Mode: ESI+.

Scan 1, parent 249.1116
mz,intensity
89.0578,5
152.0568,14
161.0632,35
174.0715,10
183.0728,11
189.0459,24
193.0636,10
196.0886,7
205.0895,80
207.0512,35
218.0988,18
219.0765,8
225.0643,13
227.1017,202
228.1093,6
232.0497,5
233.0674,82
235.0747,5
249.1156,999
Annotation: Ion formula C14H17O4+; adduct and structure open. A better scan would help confirm this. Retention 2.7 min.

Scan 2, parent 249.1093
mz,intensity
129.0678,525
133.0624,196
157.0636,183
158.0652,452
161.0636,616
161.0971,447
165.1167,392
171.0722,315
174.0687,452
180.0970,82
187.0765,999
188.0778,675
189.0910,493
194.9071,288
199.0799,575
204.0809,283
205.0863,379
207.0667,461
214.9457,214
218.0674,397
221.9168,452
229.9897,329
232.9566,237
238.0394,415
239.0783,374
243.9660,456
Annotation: Ion formula C14H17O4+; adduct and structure open. A better scan would help confirm this. Retention 2.7 min.

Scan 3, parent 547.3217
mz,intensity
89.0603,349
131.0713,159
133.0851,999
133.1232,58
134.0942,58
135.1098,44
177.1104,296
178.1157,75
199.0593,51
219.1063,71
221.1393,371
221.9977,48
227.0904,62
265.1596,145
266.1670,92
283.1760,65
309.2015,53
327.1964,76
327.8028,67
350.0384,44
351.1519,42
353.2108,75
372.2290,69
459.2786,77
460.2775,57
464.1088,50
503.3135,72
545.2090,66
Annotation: Low-mass fragments fit 133.1232 C7H17O2+, 89.0603 C4H9O2+. Possible markers: 89.0603 (polyethylene glycol unit). Formula: undetermined. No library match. Retention 2.9 min.

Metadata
Organism or sample type: Homo sapiens
Acquired on: maXis
Preparation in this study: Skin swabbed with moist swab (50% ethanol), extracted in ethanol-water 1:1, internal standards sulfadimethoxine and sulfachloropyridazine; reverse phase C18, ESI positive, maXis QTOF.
Clinical group: healthy
Method: C18 reverse phase, ESI positive, maXis
Extract: ethanol-water 1:1
Material: facial skin swab
Dataset: Shiseido skin samples
Keywords: skin, beauty products
